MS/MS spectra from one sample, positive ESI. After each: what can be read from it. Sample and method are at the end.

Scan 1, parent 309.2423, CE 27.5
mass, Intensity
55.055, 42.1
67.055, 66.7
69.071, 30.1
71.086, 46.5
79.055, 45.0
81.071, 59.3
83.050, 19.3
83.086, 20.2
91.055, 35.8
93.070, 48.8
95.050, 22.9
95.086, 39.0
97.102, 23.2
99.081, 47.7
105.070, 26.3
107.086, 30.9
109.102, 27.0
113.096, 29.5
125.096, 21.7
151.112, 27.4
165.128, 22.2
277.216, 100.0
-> Tentatively the lipid FA 18:3;O methyl ester (C19H32O3, [M+H]+).
Peaks:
  m/z 277.216 C18H29O2+ loss of CH4O
  m/z 165.128 C11H17O+
  m/z 151.112 C10H15O+
  m/z 125.096 C8H13O+
  m/z 113.096 C7H13O+
  m/z 109.102 C8H13+
  m/z 107.086 C8H11+
  m/z 105.070 C8H9+
  m/z 99.081 C6H11O+
  m/z 97.102 C7H13+
  m/z 95.086 C7H11+
  m/z 95.050 C6H7O+
  m/z 93.070 C7H9+
  m/z 91.055 C7H7+
  m/z 83.086 C6H11+
  m/z 83.050 C5H7O+
  m/z 81.071 C6H9+
  m/z 79.055 C6H7+
  m/z 71.086 C5H11+
  m/z 69.071 C5H9+
  m/z 67.055 C5H7+
  m/z 55.055 C4H7+

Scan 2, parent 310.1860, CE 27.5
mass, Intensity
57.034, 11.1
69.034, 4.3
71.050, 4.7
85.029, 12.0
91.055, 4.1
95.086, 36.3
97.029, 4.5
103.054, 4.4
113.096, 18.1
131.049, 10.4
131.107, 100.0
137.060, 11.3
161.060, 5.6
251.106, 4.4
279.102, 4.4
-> Best ion formula, uncertain: C13H28NO7+.
Possible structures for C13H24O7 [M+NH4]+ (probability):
  Heptopyranosides, CCCCCCC(=O)OC1OC(CO)C(O)C(O)C1O (21%)
  CCC(C=O)CCCOC1OC(CO)C(O)C(O)C1O (4%)
  other (75%)
Peaks:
  m/z 161.060 C10H9O2+
  m/z 137.060 C8H9O2+
  m/z 131.107 C7H15O2+
  m/z 131.049 C9H7O+
  m/z 113.096 C7H13O+
  m/z 103.054 C8H7+
  m/z 97.029 C5H5O2+
  m/z 95.086 C7H11+
  m/z 91.055 C7H7+
  m/z 85.029 C4H5O2+
  m/z 71.050 C4H7O+
  m/z 69.034 C4H5O+
  m/z 57.034 C3H5O+

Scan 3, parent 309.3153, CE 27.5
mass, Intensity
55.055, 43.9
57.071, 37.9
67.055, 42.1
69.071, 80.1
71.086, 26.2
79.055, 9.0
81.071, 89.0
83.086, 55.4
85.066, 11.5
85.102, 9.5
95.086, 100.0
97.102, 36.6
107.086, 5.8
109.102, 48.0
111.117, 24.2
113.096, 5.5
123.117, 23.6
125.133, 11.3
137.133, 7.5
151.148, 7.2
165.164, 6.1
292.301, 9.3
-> Tentatively the lipid FOH 21:2 (C21H40O, [M+H]+).
Peaks:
  m/z 165.164 C12H21+
  m/z 151.148 C11H19+
  m/z 137.133 C10H17+
  m/z 125.133 C9H17+
  m/z 123.117 C9H15+
  m/z 113.096 C7H13O+
  m/z 111.117 C8H15+
  m/z 109.102 C8H13+
  m/z 107.086 C8H11+
  m/z 97.102 C7H13+
  m/z 95.086 C7H11+
  m/z 85.102 C6H13+
  m/z 85.066 C5H9O+
  m/z 83.086 C6H11+
  m/z 81.071 C6H9+
  m/z 79.055 C6H7+
  m/z 71.086 C5H11+
  m/z 69.071 C5H9+
  m/z 67.055 C5H7+
  m/z 57.071 C4H9+
  m/z 55.055 C4H7+

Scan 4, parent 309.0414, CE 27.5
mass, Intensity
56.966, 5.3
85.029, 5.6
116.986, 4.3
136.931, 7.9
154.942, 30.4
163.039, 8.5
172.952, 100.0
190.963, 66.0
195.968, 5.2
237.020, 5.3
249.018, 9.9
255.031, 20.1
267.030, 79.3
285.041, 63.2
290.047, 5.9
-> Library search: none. No formula scored well. Mass differences fit C2H2O to 267.030. By mass alone: 85.029 C4H5O2+.

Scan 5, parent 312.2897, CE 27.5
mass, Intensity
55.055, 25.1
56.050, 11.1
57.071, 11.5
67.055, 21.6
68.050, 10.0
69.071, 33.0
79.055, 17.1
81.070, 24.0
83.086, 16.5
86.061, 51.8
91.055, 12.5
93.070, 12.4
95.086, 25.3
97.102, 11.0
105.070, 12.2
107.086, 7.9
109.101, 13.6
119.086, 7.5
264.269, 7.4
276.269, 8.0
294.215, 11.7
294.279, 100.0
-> Tentatively the lipid SPB 19:2;O2 (C19H37NO2, [M+H]+).
Peaks:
  m/z 294.279 C19H36NO+ loss of H2O
  m/z 276.269 C19H34N+ loss of 2 H2O
  m/z 264.269 C18H34N+ loss of CH4O2
  m/z 119.086 C9H11+
  m/z 109.101 C8H13+
  m/z 107.086 C8H11+
  m/z 105.070 C8H9+
  m/z 97.102 C7H13+
  m/z 95.086 C7H11+
  m/z 93.070 C7H9+
  m/z 91.055 C7H7+
  m/z 86.061 C4H8NO+
  m/z 83.086 C6H11+
  m/z 81.070 C6H9+
  m/z 79.055 C6H7+
  m/z 69.071 C5H9+
  m/z 68.050 C4H6N+
  m/z 67.055 C5H7+
  m/z 57.071 C4H9+
  m/z 56.050 C3H6N+
  m/z 55.055 C4H7+

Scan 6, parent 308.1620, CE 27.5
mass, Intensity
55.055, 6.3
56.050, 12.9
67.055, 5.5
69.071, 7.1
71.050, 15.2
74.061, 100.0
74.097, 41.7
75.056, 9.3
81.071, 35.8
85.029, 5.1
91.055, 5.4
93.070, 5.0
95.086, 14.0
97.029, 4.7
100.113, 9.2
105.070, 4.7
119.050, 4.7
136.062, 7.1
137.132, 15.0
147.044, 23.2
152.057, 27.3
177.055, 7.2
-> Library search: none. No formula scored well. By mass alone: 137.132 C10H17+, 136.062 C5H6N5+, 100.113 C6H14N+, 95.086 C7H11+, 91.055 C7H7+, 85.029 C4H5O2+, 81.071 C6H9+, 75.056 C2H7N2O+, 74.097 C4H12N+, 74.061 C3H8NO+, 69.071 C5H9+, 67.055 C5H7+.

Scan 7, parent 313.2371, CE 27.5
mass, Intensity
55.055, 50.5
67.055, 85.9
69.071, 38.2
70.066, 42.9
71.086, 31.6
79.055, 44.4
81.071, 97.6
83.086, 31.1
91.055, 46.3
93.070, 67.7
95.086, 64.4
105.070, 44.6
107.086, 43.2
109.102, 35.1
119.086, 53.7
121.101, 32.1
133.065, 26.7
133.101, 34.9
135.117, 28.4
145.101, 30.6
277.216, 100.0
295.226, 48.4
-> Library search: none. No formula scored well. Mass differences fit H2O to 295.226, 2 H2O to 277.216. By mass alone: 135.117 C10H15+, 121.101 C9H13+, 109.102 C8H13+, 107.086 C8H11+, 105.070 C8H9+, 95.086 C7H11+, 93.070 C7H9+, 91.055 C7H7+, 83.086 C6H11+, 81.071 C6H9+, 79.055 C6H7+, 71.086 C5H11+. Often a marker: 91.055 (benzyl or tropylium); isomers are possible.

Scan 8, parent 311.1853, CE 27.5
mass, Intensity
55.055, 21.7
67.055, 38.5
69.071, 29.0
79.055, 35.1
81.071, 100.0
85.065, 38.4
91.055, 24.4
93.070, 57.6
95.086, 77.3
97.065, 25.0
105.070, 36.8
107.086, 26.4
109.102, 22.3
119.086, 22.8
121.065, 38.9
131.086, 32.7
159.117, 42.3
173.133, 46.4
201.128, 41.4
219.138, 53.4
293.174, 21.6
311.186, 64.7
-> Best ion formula, uncertain: C17H27O5+. The call may need more than this one scan.
Peaks:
  m/z 311.186 C17H27O5+ (precursor)
  m/z 293.174 C17H25O4+ loss of H2O
  m/z 219.138 C14H19O2+ loss of C3H8O3
  m/z 201.128 C14H17O+
  m/z 173.133 C13H17+
  m/z 159.117 C12H15+
  m/z 131.086 C10H11+
  m/z 121.065 C8H9O+
  m/z 119.086 C9H11+
  m/z 109.102 C8H13+
  m/z 107.086 C8H11+
  m/z 105.070 C8H9+
  m/z 97.065 C6H9O+
  m/z 95.086 C7H11+
  m/z 93.070 C7H9+
  m/z 91.055 C7H7+
  m/z 85.065 C5H9O+
  m/z 81.071 C6H9+
  m/z 79.055 C6H7+
  m/z 69.071 C5H9+
  m/z 67.055 C5H7+
  m/z 55.055 C4H7+

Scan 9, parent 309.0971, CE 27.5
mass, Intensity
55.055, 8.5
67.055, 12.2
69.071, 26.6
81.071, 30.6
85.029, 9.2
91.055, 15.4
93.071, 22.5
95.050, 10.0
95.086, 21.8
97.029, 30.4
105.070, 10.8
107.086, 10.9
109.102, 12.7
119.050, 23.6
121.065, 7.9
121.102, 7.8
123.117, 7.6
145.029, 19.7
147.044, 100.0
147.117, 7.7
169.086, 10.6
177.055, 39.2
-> Best ion formula, uncertain: C15H17O7+. The call may need more than this one scan.
Possible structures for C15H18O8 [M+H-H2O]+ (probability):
  5-O-(trans-feruloyl)-arabinofuranose, COc1cc(C=CC(=O)OCC2OC(O)C(O)C2O)ccc1O (12%)
  other (88%)
Peaks:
  m/z 177.055 C10H9O3+
  m/z 169.086 C9H13O3+
  m/z 147.117 C11H15+
  m/z 147.044 C9H7O2+
  m/z 145.029 C9H5O2+
  m/z 121.102 C9H13+
  m/z 121.065 C8H9O+
  m/z 119.050 C8H7O+
  m/z 109.102 C8H13+
  m/z 107.086 C8H11+
  m/z 105.070 C8H9+
  m/z 97.029 C5H5O2+
  m/z 95.086 C7H11+
  m/z 95.050 C6H7O+
  m/z 93.071 C7H9+
  m/z 91.055 C7H7+
  m/z 85.029 C4H5O2+
  m/z 81.071 C6H9+
  m/z 69.071 C5H9+
  m/z 67.055 C5H7+
  m/z 55.055 C4H7+

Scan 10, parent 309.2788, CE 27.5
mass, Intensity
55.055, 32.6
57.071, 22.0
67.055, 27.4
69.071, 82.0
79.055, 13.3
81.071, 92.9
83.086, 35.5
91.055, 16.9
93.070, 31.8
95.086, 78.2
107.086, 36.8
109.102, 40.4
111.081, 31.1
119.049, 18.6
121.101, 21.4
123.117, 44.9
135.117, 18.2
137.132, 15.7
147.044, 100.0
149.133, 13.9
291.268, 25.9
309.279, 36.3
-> Ion formula C20H37O2+; adduct and structure open. Class: Fatty Acyls.
Peaks:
  m/z 309.279 C20H37O2+ (precursor)
  m/z 291.268 C20H35O+ loss of H2O
  m/z 149.133 C11H17+
  m/z 137.132 C10H17+
  m/z 135.117 C10H15+
  m/z 123.117 C9H15+
  m/z 121.101 C9H13+
  m/z 111.081 C7H11O+
  m/z 109.102 C8H13+
  m/z 107.086 C8H11+
  m/z 95.086 C7H11+
  m/z 93.070 C7H9+
  m/z 91.055 C7H7+
  m/z 83.086 C6H11+
  m/z 81.071 C6H9+
  m/z 79.055 C6H7+
  m/z 69.071 C5H9+
  m/z 67.055 C5H7+
  m/z 57.071 C4H9+
  m/z 55.055 C4H7+

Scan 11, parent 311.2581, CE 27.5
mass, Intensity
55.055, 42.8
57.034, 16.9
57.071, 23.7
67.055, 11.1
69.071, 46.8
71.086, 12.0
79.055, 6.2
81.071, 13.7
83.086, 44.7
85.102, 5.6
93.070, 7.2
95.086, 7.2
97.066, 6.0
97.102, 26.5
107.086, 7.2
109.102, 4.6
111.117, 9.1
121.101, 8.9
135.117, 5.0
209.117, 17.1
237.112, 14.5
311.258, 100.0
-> Tentatively the lipid MG 16:1 (C19H36O4, [M+H-H2O]+).
Peaks:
  m/z 311.258 C19H35O3+ (precursor)
  m/z 135.117 C10H15+
  m/z 121.101 C9H13+
  m/z 111.117 C8H15+
  m/z 109.102 C8H13+
  m/z 107.086 C8H11+
  m/z 97.102 C7H13+
  m/z 97.066 C6H9O+
  m/z 95.086 C7H11+
  m/z 93.070 C7H9+
  m/z 85.102 C6H13+
  m/z 83.086 C6H11+
  m/z 81.071 C6H9+
  m/z 79.055 C6H7+
  m/z 71.086 C5H11+
  m/z 69.071 C5H9+
  m/z 67.055 C5H7+
  m/z 57.071 C4H9+
  m/z 57.034 C3H5O+
  m/z 55.055 C4H7+

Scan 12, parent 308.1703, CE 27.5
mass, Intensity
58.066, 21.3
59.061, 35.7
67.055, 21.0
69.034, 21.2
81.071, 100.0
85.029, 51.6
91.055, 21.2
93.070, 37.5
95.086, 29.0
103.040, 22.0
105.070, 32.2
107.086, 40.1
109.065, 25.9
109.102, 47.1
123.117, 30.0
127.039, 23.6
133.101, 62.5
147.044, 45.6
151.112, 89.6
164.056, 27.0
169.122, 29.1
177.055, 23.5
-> Best ion formula, uncertain: C13H26NO7+. The call may need more than this one scan.
Peaks:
  m/z 177.055 C10H9O3+
  m/z 169.122 C10H17O2+
  m/z 164.056 C5H10NO5+
  m/z 151.112 C10H15O+
  m/z 147.044 C9H7O2+
  m/z 133.101 C10H13+
  m/z 127.039 C6H7O3+
  m/z 123.117 C9H15+
  m/z 109.102 C8H13+
  m/z 109.065 C7H9O+
  m/z 107.086 C8H11+
  m/z 105.070 C8H9+
  m/z 103.040 C4H7O3+
  m/z 95.086 C7H11+
  m/z 93.070 C7H9+
  m/z 91.055 C7H7+
  m/z 85.029 C4H5O2+
  m/z 81.071 C6H9+
  m/z 69.034 C4H5O+
  m/z 67.055 C5H7+
  m/z 58.066 C3H8N+

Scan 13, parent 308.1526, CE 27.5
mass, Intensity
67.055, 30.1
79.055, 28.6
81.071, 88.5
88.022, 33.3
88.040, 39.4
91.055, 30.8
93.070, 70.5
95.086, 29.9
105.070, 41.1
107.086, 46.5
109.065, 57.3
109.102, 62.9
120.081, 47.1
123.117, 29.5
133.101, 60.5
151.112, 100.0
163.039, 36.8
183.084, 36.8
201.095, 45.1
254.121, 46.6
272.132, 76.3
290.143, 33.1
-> Best ion formula, uncertain: C13H26NO5S+.
Peaks:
  m/z 290.143 C13H24NO4S+ loss of H2O
  m/z 272.132 C13H22NO3S+ loss of 2 H2O
  m/z 254.121 C13H20NO2S+ loss of 3 H2O
  m/z 201.095 C10H17O2S+
  m/z 183.084 C10H15OS+
  m/z 163.039 C9H7O3+
  m/z 151.112 C10H15O+
  m/z 133.101 C10H13+
  m/z 123.117 C9H15+
  m/z 120.081 C8H10N+
  m/z 109.102 C8H13+
  m/z 109.065 C7H9O+
  m/z 107.086 C8H11+
  m/z 105.070 C8H9+
  m/z 95.086 C7H11+
  m/z 93.070 C7H9+
  m/z 91.055 C7H7+
  m/z 88.040 C3H6NO2+
  m/z 88.022 C3H6NS+
  m/z 81.071 C6H9+
  m/z 79.055 C6H7+
  m/z 67.055 C5H7+

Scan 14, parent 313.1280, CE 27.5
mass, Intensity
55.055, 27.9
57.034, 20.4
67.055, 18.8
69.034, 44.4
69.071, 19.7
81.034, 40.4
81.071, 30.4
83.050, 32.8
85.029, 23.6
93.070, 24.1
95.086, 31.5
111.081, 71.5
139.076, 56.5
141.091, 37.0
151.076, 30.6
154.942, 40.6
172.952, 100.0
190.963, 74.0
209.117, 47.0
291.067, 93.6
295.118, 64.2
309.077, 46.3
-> Ion formula C15H21O7+; adduct and structure open.
Peaks:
  m/z 295.118 C15H19O6+ loss of H2O
  m/z 209.117 C12H17O3+
  m/z 151.076 C9H11O2+
  m/z 141.091 C8H13O2+
  m/z 139.076 C8H11O2+
  m/z 111.081 C7H11O+
  m/z 95.086 C7H11+
  m/z 93.070 C7H9+
  m/z 85.029 C4H5O2+
  m/z 83.050 C5H7O+
  m/z 81.071 C6H9+
  m/z 81.034 C5H5O+
  m/z 69.071 C5H9+
  m/z 69.034 C4H5O+
  m/z 67.055 C5H7+
  m/z 57.034 C3H5O+
  m/z 55.055 C4H7+

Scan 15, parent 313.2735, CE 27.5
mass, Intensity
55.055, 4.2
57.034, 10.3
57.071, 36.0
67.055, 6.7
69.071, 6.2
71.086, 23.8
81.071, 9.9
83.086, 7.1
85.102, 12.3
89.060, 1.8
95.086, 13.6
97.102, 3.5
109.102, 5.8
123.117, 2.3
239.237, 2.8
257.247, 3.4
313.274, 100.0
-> Probably MG 16:0, C19H38O4, as [M+H-H2O]+.
Peaks:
  m/z 313.274 C19H37O3+ (precursor)
  m/z 257.247 C16H33O2+ loss of C3H4O
  m/z 239.237 C16H31O+ loss of C3H6O2
  m/z 123.117 C9H15+
  m/z 109.102 C8H13+
  m/z 97.102 C7H13+
  m/z 95.086 C7H11+
  m/z 85.102 C6H13+
  m/z 83.086 C6H11+
  m/z 81.071 C6H9+
  m/z 71.086 C5H11+
  m/z 69.071 C5H9+
  m/z 67.055 C5H7+
  m/z 57.071 C4H9+
  m/z 57.034 C3H5O+
  m/z 55.055 C4H7+

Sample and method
Organism listed for the study: Solidago canadensis
Acquired on: Q Exactive
Project: Reference metabolome of Solidago canadensis, several tissues, redundant spectra removed
